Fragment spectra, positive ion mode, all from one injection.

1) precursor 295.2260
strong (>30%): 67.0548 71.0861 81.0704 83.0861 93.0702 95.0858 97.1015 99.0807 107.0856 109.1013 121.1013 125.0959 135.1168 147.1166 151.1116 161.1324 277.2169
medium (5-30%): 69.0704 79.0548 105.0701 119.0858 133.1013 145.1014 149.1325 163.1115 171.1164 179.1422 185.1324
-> Ion C18H31O3+, likely [M+H]+ of C18H30O3; structure open. Likely class: Fatty Acyls. Elutes at 620 s.
Fragment ions: m/z 277.2169 C18H29O2+ | m/z 179.1422 C12H19O+ | m/z 163.1115 C11H15O+ | m/z 161.1324 C12H17+ | m/z 151.1116 C10H15O+ | m/z 149.1325 C11H17+ | m/z 147.1166 C11H15+ | m/z 145.1014 C11H13+ | m/z 135.1168 C10H15+ | m/z 133.1013 C10H13+ | m/z 125.0959 C8H13O+ | m/z 121.1013 C9H13+ | m/z 119.0858 C9H11+ | m/z 109.1013 C8H13+ | m/z 107.0856 C8H11+ | m/z 105.0701 C8H9+ | m/z 99.0807 C6H11O+ | m/z 97.1015 C7H13+ | m/z 95.0858 C7H11+ | m/z 93.0702 C7H9+ | m/z 83.0861 C6H11+ | m/z 81.0704 C6H9+ | m/z 79.0548 C6H7+ | m/z 71.0861 C5H11+ | m/z 69.0704 C5H9+ | m/z 67.0548 C5H7+

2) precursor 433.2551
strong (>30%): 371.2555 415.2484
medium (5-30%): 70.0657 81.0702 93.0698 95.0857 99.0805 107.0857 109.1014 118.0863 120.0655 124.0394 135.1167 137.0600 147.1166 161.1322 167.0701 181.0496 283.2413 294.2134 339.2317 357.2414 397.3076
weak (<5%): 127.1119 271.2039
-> Fragments with one fitting formula: 161.1322 C12H17+, 147.1166 C11H15+, 137.0600 C8H9O2+, 135.1167 C10H15+, 124.0394 C6H6NO2+, 120.0655 C4H10NO3+, 118.0863 C5H12NO2+, 109.1014 C8H13+, 107.0857 C8H11+, 99.0805 C6H11O+, 95.0857 C7H11+, 93.0698 C7H9+, 81.0702 C6H9+. Elutes at 621 s.

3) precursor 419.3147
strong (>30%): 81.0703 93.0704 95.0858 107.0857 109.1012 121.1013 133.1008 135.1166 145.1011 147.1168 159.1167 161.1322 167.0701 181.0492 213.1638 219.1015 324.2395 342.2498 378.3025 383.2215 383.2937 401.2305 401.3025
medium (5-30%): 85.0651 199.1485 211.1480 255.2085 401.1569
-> Composition C26H43O4+; not identified further. Elutes at 621 s.
Fragment ions: m/z 383.2937 C26H39O2+ | m/z 219.1015 C13H15O3+ | m/z 213.1638 C16H21+ | m/z 211.1480 C16H19+ | m/z 199.1485 C15H19+ | m/z 181.0492 C9H9O4+ | m/z 167.0701 C9H11O3+ | m/z 161.1322 C12H17+ | m/z 159.1167 C12H15+ | m/z 147.1168 C11H15+ | m/z 145.1011 C11H13+ | m/z 135.1166 C10H15+ | m/z 133.1008 C10H13+ | m/z 121.1013 C9H13+ | m/z 109.1012 C8H13+ | m/z 107.0857 C8H11+ | m/z 95.0858 C7H11+ | m/z 93.0704 C7H9+ | m/z 85.0651 C5H9O+ | m/z 81.0703 C6H9+

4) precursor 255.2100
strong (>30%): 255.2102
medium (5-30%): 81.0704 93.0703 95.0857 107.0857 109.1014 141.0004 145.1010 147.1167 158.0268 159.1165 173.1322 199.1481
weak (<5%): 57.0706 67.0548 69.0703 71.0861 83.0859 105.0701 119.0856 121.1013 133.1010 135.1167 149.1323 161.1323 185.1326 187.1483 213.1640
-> Losses from the precursor: C3H6 to 213.1640, C4H8 to 199.1481, C5H8 to 187.1483. Fragments with one fitting formula: 173.1322 C13H17+, 161.1323 C12H17+, 159.1165 C12H15+, 149.1323 C11H17+, 147.1167 C11H15+, 145.1010 C11H13+, 135.1167 C10H15+, 133.1010 C10H13+, 121.1013 C9H13+, 119.0856 C9H11+, 109.1014 C8H13+, 107.0857 C8H11+, 105.0701 C8H9+, 95.0857 C7H11+, 93.0703 C7H9+, 83.0859 C6H11+, 69.0703 C5H9+. Elutes at 622 s.

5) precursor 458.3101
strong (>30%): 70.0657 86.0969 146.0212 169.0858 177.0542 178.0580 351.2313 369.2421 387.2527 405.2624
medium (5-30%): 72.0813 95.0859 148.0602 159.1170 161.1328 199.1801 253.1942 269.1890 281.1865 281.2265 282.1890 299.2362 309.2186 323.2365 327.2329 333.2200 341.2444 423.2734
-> Tentative composition C24H44NO7+. Elutes at 623 s.
Chance of each structure for C24H40O7 [M+NH4]+: 14% CC(CCC(=O)O)C1CCC2C3C(O)CC4CC(O)CC(O)(O)C4(C)C3CC(O)C12C | 5% CC(CCC(=O)O)C1CCC2C3C(CC(O)C12C)C1(C)CCC(O)(O)CC1CC3(O)O | 3% CC(CCC(=O)O)C1CCC2C3C(O)C(O)C4CC(O)(O)CCC4(C)C3CC(O)C12C | 78% other
Fragment ions: m/z 423.2734 C24H39O6+ | m/z 405.2624 C24H37O5+ | m/z 387.2527 C24H35O4+ | m/z 369.2421 C24H33O3+ | m/z 323.2365 C23H31O+ | m/z 299.2362 C21H31O+ | m/z 281.2265 C21H29+ | m/z 177.0542 C10H9O3+ | m/z 169.0858 C9H13O3+ | m/z 161.1328 C12H17+ | m/z 159.1170 C12H15+ | m/z 148.0602 C5H10NO4+ | m/z 95.0859 C7H11+ | m/z 86.0969 C5H12N+ | m/z 72.0813 C4H10N+ | m/z 70.0657 C4H8N+

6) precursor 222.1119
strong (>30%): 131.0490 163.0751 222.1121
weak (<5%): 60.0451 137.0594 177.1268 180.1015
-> Tentatively N-[3-(4-hydroxy-3-methoxyphenyl)prop-2-enyl]acetamide, COc1cc(C=CCNC(C)=O)ccc1O or a related isomer (C12H15NO3, [M+H]+). Elutes at 623 s.
Chance of each structure for C12H15NO3 [M+H]+: 39% N-[3-(4-hydroxy-3-methoxyphenyl)prop-2-enyl]acetamide, COc1cc(C=CCNC(C)=O)ccc1O | 61% other
Fragment ions: m/z 222.1121 precursor | m/z 180.1015 C10H14NO2+ | m/z 163.0751 C10H11O2+ | m/z 137.0594 C8H9O2+ | m/z 131.0490 C9H7O+ | m/z 60.0451 C2H6NO+

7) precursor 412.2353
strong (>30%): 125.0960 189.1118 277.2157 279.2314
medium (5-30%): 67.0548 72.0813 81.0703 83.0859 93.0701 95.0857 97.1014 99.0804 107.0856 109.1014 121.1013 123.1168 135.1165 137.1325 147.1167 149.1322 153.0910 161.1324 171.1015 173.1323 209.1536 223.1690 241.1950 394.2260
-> Tentative composition C18H38NO7S+. Elutes at 623 s.
Fragment ions: m/z 394.2260 C18H36NO6S+ | m/z 223.1690 C14H23O2+ | m/z 209.1536 C13H21O2+ | m/z 189.1118 C9H17O4+ | m/z 173.1323 C13H17+ | m/z 171.1015 C9H15O3+ | m/z 161.1324 C12H17+ | m/z 153.0910 C9H13O2+ | m/z 149.1322 C11H17+ | m/z 147.1167 C11H15+ | m/z 137.1325 C10H17+ | m/z 135.1165 C10H15+ | m/z 125.0960 C8H13O+ | m/z 123.1168 C9H15+ | m/z 121.1013 C9H13+ | m/z 109.1014 C8H13+ | m/z 107.0856 C8H11+ | m/z 99.0804 C6H11O+ | m/z 97.1014 C7H13+ | m/z 95.0857 C7H11+ | m/z 93.0701 C7H9+ | m/z 83.0859 C6H11+ | m/z 81.0703 C6H9+ | m/z 67.0548 C5H7+

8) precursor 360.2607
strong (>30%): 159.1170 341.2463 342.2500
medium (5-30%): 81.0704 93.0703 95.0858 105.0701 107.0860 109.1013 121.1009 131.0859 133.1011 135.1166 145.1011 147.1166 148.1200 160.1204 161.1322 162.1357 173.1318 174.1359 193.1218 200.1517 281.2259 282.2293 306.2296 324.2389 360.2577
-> Losses from the precursor: H2O to 342.2500. Fragments with one fitting formula: 161.1322 C12H17+, 159.1170 C12H15+, 147.1166 C11H15+, 145.1011 C11H13+, 135.1166 C10H15+, 133.1011 C10H13+, 131.0859 C10H11+, 121.1009 C9H13+, 109.1013 C8H13+, 105.0701 C8H9+, 95.0858 C7H11+, 93.0703 C7H9+. Elutes at 624 s.

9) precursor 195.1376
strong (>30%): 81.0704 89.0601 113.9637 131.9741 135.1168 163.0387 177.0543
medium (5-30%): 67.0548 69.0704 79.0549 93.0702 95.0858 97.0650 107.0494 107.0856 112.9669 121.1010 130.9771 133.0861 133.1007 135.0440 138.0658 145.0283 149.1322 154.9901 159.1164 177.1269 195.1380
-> Composition C12H19O2+; not identified further. Elutes at 624 s.

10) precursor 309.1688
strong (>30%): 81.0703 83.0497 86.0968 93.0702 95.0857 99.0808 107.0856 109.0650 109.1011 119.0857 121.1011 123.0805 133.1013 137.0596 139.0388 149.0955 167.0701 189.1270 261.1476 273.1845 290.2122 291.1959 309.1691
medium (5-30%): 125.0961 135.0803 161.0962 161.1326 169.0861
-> Fragments with one fitting formula: 169.0861 C9H13O3+, 161.1326 C12H17+, 139.0388 C7H7O3+, 137.0596 C8H9O2+, 135.0803 C9H11O+, 133.1013 C10H13+, 125.0961 C8H13O+, 123.0805 C8H11O+, 121.1011 C9H13+, 119.0857 C9H11+, 109.1011 C8H13+, 109.0650 C7H9O+, 107.0856 C8H11+, 99.0808 C6H11O+, 95.0857 C7H11+, 93.0702 C7H9+, 86.0968 C5H12N+, 81.0703 C6H9+. Elutes at 625 s.

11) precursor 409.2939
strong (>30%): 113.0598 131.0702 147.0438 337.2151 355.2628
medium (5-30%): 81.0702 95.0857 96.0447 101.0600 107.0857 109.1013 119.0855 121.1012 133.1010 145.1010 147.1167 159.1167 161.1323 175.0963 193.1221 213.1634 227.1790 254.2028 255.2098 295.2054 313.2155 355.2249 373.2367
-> Likely avicholic acid, CC(CCC(=O)O)C1C(O)CC2C3C(O)CC4CC(O)CCC4(C)C3CCC21C or a close isomer (C24H40O5, [M+H]+). Elutes at 625 s.
Fragment ions: m/z 355.2628 C24H35O2+ | m/z 313.2155 C21H29O2+ | m/z 295.2054 C21H27O+ | m/z 213.1634 C16H21+ | m/z 193.1221 C12H17O2+ | m/z 175.0963 C8H15O4+ | m/z 161.1323 C12H17+ | m/z 159.1167 C12H15+ | m/z 147.1167 C11H15+ | m/z 147.0438 C9H7O2+ | m/z 145.1010 C11H13+ | m/z 133.1010 C10H13+ | m/z 131.0702 C6H11O3+ | m/z 121.1012 C9H13+ | m/z 119.0855 C9H11+ | m/z 113.0598 C6H9O2+ | m/z 109.1013 C8H13+ | m/z 107.0857 C8H11+ | m/z 101.0600 C5H9O2+ | m/z 95.0857 C7H11+ | m/z 81.0702 C6H9+

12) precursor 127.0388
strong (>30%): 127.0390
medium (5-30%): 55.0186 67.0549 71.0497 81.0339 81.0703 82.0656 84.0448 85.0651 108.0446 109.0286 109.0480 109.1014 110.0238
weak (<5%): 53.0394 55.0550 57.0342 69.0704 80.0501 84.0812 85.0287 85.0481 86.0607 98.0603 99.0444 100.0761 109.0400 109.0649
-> Losses from the precursor: H2O to 109.0286, C2H2O to 85.0287, CH2O2 to 81.0339, C2H2O3 to 53.0394. Fragments with one fitting formula: 109.0286 C6H5O2+, 99.0444 C5H7O2+, 85.0287 C4H5O2+, 81.0339 C5H5O+. Elutes at 627 s.

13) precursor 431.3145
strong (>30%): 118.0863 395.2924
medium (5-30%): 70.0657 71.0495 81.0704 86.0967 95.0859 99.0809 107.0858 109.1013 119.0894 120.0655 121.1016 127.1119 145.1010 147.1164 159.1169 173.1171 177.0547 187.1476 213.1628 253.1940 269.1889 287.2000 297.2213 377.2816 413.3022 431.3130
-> Fragments with one fitting formula: 173.1171 C9H17O3+, 159.1169 C12H15+, 147.1164 C11H15+, 145.1010 C11H13+, 127.1119 C8H15O+, 121.1016 C9H13+, 120.0655 C4H10NO3+, 118.0863 C5H12NO2+, 109.1013 C8H13+, 107.0858 C8H11+, 99.0809 C6H11O+, 95.0859 C7H11+, 86.0967 C5H12N+, 71.0495 C4H7O+. Elutes at 627 s.

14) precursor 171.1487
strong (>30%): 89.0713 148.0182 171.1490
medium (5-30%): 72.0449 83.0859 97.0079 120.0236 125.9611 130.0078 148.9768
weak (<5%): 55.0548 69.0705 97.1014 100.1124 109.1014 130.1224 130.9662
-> Tentative composition C9H19N2O+. This spectrum alone may not be enough to confirm it. Elutes at 628 s.

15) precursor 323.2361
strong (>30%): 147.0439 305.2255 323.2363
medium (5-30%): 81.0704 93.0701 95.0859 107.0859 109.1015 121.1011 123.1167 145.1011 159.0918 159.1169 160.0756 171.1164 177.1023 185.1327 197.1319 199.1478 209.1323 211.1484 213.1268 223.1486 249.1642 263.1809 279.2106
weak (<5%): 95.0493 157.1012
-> Tentative composition C23H31O+. Possibly formed in the source. Elutes at 628 s.
Fragment ions: m/z 323.2363 precursor | m/z 305.2255 C23H29+ | m/z 279.2106 C21H27+ | m/z 249.1642 C19H21+ | m/z 223.1486 C17H19+ | m/z 213.1268 C15H17O+ | m/z 211.1484 C16H19+ | m/z 209.1323 C16H17+ | m/z 199.1478 C15H19+ | m/z 197.1319 C15H17+ | m/z 185.1327 C14H17+ | m/z 171.1164 C13H15+ | m/z 159.1169 C12H15+ | m/z 157.1012 C12H13+ | m/z 145.1011 C11H13+ | m/z 123.1167 C9H15+ | m/z 121.1011 C9H13+ | m/z 109.1015 C8H13+ | m/z 107.0859 C8H11+ | m/z 95.0859 C7H11+ | m/z 95.0493 C6H7O+ | m/z 93.0701 C7H9+ | m/z 81.0704 C6H9+

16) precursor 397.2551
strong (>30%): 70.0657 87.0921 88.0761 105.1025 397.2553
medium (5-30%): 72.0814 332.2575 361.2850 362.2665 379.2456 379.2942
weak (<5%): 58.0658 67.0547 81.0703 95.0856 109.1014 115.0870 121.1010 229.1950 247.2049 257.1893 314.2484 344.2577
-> Fragments with one fitting formula: 115.0870 C5H11N2O+, 109.1014 C8H13+, 105.1025 C4H13N2O+, 95.0856 C7H11+, 88.0761 C4H10NO+, 87.0921 C4H11N2+, 81.0703 C6H9+. Elutes at 628 s.

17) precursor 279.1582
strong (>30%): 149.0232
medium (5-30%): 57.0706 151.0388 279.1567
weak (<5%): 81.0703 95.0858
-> Tentatively Dibutyl phthalate, CCCCOC(=O)c1ccccc1C(=O)OCCCC or a related isomer (C16H22O4, [M+H]+). Elutes at 630 s.
Chance of each structure for C16H22O4 [M+H]+: 66% Dibutyl phthalate, CCCCOC(=O)c1ccccc1C(=O)OCCCC | 8% Diisobutyl phthalate, CC(C)COC(=O)c1ccccc1C(=O)OCC(C)C | 26% other
Fragment ions: m/z 279.1567 precursor | m/z 151.0388 C8H7O3+ | m/z 149.0232 C8H5O3+ | m/z 95.0858 C7H11+ | m/z 81.0703 C6H9+ | m/z 57.0706 C4H9+

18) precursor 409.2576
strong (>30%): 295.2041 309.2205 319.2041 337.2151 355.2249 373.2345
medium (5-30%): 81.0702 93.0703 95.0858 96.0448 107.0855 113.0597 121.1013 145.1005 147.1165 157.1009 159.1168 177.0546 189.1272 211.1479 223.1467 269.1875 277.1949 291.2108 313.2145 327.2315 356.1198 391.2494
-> Ion C23H37O6+, likely [M+H]+ of C23H36O6; structure open. Elutes at 630 s.

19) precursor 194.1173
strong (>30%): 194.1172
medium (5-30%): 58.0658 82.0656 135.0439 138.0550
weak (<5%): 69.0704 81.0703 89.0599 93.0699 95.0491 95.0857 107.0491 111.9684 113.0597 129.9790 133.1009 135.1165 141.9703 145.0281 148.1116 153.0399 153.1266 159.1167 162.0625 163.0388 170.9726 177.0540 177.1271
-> Ion C11H16NO2+, likely [M+H]+ of C11H15NO2; structure open. Elutes at 631 s.
Chance of each structure for C11H15NO2 [M+H]+: 22% Isobutamben, CC(C)COC(=O)c1ccc(N)cc1 | 78% other
Fragment ions: m/z 194.1172 precursor | m/z 148.1116 C10H14N+ | m/z 138.0550 C7H8NO2+ | m/z 135.1165 C10H15+ | m/z 135.0439 C8H7O2+ | m/z 133.1009 C10H13+ | m/z 113.0597 C6H9O2+ | m/z 107.0491 C7H7O+ | m/z 95.0857 C7H11+ | m/z 95.0491 C6H7O+ | m/z 93.0699 C7H9+ | m/z 82.0656 C5H8N+ | m/z 81.0703 C6H9+ | m/z 69.0704 C5H9+ | m/z 58.0658 C3H8N+

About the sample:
Source: Mus musculus
This injection: treatment: high-fat diet
Data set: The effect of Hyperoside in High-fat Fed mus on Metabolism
Keywords: hyperin, intestinal flora, transcriptomics, metabolomics
